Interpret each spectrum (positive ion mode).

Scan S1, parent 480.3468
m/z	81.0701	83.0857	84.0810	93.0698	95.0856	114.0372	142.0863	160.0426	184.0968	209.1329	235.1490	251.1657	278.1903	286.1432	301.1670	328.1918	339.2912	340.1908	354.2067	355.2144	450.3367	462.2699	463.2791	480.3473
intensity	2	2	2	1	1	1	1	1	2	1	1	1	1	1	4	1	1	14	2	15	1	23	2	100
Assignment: Low-mass fragments fit 142.0863 C7H12NO2+, 95.0856 C7H11+, 84.0810 C5H10N+, 83.0857 C6H11+, 81.0701 C6H9+. Retention 12.9 min.

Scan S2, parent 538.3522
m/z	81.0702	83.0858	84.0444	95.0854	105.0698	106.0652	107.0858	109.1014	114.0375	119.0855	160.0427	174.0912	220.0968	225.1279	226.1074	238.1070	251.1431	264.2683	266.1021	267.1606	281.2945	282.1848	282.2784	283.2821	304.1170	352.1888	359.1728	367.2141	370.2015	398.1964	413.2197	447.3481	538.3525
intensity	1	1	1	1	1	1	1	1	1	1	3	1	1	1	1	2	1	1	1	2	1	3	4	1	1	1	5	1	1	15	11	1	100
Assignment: Formula candidates: C33H48NO5+ (84% of fragment height). Assuming C33H48NO5+: peaks explained: 398.1964 C23H28NO5+, 282.2784 C18H36NO+, 282.1848 C19H24NO+, 266.1021 C13H16NO5+, 264.2683 C18H34N+, 251.1431 C18H19O+, 238.1070 C12H16NO4+, 225.1279 C16H17O+, 220.0968 C12H14NO3+, 174.0912 C11H12NO+, 119.0855 C9H11+, 109.1014 C8H13+, 106.0652 C7H8N+, 105.0698 C8H9+, 95.0854 C7H11+, 84.0444 C4H6NO+, 83.0858 C6H11+, 81.0702 C6H9+. Retention 13.0 min.

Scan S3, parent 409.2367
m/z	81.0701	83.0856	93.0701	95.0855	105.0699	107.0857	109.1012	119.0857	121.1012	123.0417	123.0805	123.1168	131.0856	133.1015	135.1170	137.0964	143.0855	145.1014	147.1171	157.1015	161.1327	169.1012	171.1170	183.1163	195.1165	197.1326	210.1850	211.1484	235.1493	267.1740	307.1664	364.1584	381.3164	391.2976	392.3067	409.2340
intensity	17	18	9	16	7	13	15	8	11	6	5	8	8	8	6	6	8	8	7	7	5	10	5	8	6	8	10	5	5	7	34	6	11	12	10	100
assignment	C6H9+	C6H11+	C7H9+	C7H11+	C8H9+	C8H11+	C8H13+	C9H11+	C9H13+	C5H8NaO2+	C8H11O+	C9H15+	C10H11+	C10H13+	C10H15+	C9H13O+	C11H11+	C11H13+	C11H15+	C12H13+	C12H17+	C13H13+	C13H15+	C14H15+	C15H15+	C15H17+	-	C16H19+ (loss of C8H15NaO4)	C18H19+ (loss of C6H15NaO4)	C19H23O+ (loss of C5H11NaO3)	C19H24NaO2+ (loss of C5H10O2)	-	-	-	-	C24H34NaO4+ precursor
Assignment: Ion formula probably C24H34NaO4+. This ion alone may not settle the call. Retention 13.1 min.

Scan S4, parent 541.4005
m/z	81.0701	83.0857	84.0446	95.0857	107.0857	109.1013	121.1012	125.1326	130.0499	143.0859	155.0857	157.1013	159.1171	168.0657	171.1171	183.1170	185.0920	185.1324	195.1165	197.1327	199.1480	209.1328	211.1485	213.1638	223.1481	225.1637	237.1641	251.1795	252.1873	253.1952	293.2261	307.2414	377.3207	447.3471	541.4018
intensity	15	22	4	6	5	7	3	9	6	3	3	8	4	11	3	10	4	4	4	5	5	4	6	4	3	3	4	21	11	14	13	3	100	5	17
assignment	C6H9+	C6H11+	-	C7H11+	C8H11+	C8H13+	-	C9H17+	C5H8NO3+	-	-	C12H13+	-	C8H10NO3+	-	C14H15+	-	C14H17+	C15H15+	C15H17+	C15H19+	-	C16H19+	-	-	-	C18H21+	C19H23+	C19H24+•	C19H25+	C22H29+	-	C28H41+ (loss of C5H12N2O4)	C28H47O4+ (loss of C5H6N2)	C33H53N2O4+ precursor
Assignment: Ion formula probably C33H53N2O4+. Retention 13.2 min.

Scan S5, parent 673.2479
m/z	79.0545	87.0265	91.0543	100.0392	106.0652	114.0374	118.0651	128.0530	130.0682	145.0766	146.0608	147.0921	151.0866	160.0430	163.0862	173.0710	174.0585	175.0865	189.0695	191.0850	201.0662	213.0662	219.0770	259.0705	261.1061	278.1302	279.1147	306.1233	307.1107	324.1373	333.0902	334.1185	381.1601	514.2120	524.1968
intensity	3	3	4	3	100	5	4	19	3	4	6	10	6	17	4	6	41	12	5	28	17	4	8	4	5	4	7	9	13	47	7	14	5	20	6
assignment	-	-	C7H7+	-	C7H8N+	C5H8NS+	C8H8N+	C6H10NS+	-	-	C9H8NO+	C9H11N2+	C8H11N2O+	C6H10NO2S+	C9H11N2O+	C10H9N2O+	C7H12NO2S+	C10H11N2O+	-	-	-	-	C11H11N2O3+	-	C14H17N2OS+	-	-	-	-	-	-	-	-	-	C26H30N5O5S+ (loss of C5H11NO2S)
Assignment: Tentatively CC1(C)SC(CNC(=O)C(NC(=O)C(NC(=O)C(N)c2ccccc2)C2NC(C(=O)O)C(C)(C)S2)c2ccccc2)NC1C(=O)O or a related isomer (C31H40N6O7S2, [M+H]+). Retention 13.3 min.
Structure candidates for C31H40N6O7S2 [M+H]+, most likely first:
CC1(C)SC(CNC(=O)C(NC(=O)C(NC(=O)C(N)c2ccccc2)C2NC(C(=O)O)C(C)(C)S2)c2ccccc2)NC1C(=O)O, p=0.41
none of these, p=0.59

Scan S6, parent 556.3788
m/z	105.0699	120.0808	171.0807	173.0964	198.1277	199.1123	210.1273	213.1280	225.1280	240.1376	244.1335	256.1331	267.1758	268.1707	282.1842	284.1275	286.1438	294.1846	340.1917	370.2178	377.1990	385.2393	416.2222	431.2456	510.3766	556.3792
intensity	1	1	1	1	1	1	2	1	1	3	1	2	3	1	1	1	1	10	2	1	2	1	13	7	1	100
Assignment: Formula candidates: C37H50NO3+ (91% of fragment height). Assuming C37H50NO3+: fragment formulas: 416.2222 C27H30NO3+, 370.2178 C26H28NO+, 340.1917 C21H26NO3+, 294.1846 C20H24NO+, 286.1438 C17H20NO3+, 282.1842 C19H24NO+, 268.1707 C18H22NO+, 256.1331 C16H18NO2+, 244.1335 C15H18NO2+, 240.1376 C16H18NO+, 225.1280 C16H17O+, 213.1280 C15H17O+, 210.1273 C15H16N+, 199.1123 C14H15O+, 198.1277 C14H16N+, 173.0964 C12H13O+, 120.0808 C8H10N+, 105.0699 C8H9+. Retention 13.4 min.

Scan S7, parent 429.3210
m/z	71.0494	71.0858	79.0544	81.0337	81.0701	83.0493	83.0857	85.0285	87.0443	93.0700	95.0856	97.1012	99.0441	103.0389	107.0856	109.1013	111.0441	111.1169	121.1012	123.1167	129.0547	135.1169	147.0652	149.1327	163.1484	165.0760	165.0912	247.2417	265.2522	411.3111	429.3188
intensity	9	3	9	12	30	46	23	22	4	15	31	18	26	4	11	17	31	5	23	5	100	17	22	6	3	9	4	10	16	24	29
assignment	C4H7O+	-	C6H7+	C5H5O+	C6H9+	C5H7O+	C6H11+	C4H5O2+	-	C7H9+	C7H11+	C7H13+	C5H7O2+	C4H7O3+	C8H11+	C8H13+	C6H7O2+	C8H15+	C9H13+	C9H15+	C6H9O3+	C10H15+	C6H11O4+	C11H17+	-	C6H13O5+	C10H13O2+	C18H31+ (loss of C6H14O6)	C18H33O+ (loss of C6H12O5)	C24H43O5+ (loss of H2O)	C24H45O6+ precursor
Assignment: Tentatively Sorbitan monooleate, CCCCCCCCC=CCCCCCCCC(=O)OCC(O)C1OCC(O)C1O or a related isomer (C24H44O6, [M+H]+). Retention 13.4 min.
Structure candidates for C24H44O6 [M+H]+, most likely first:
Sorbitan monooleate, CCCCCCCCC=CCCCCCCCC(=O)OCC(O)C1OCC(O)C1O, p=0.62
CCCCCCCCC=CCCCCCCCC(=O)OC(CO)C1OCC(O)C1O, p=0.05
none of these, p=0.33

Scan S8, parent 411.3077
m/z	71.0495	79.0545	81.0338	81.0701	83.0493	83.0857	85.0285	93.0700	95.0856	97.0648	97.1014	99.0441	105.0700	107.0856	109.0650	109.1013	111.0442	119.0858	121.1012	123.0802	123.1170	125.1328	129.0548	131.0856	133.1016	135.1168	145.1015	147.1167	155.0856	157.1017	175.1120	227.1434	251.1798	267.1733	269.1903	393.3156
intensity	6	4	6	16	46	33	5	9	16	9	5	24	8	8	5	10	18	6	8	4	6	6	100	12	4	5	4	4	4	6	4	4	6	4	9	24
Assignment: Low-mass fragments fit 157.1017 C12H13+, 131.0856 C10H11+, 129.0548 C6H9O3+, 125.1328 C9H17+, 123.1170 C9H15+, 121.1012 C9H13+, 119.0858 C9H11+, 111.0442 C6H7O2+, 109.1013 C8H13+, 109.0650 C7H9O+, 107.0856 C8H11+, 105.0700 C8H9+, 99.0441 C5H7O2+, 97.0648 C6H9O+, 95.0856 C7H11+, 93.0700 C7H9+, 83.0857 C6H11+, 83.0493 C5H7O+, 81.0701 C6H9+, 81.0338 C5H5O+, 71.0495 C4H7O+. Retention 13.4 min.

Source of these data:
Species: Ampelomyces
Acquired on: Q Exactive
Run details: time: 1 month; method: Scherzo column, positive ESI, Q Exactive; material: fungal Mycelia; extract: methanol-water (1:1)
Data set: Tomato Endophyte Positive Mode
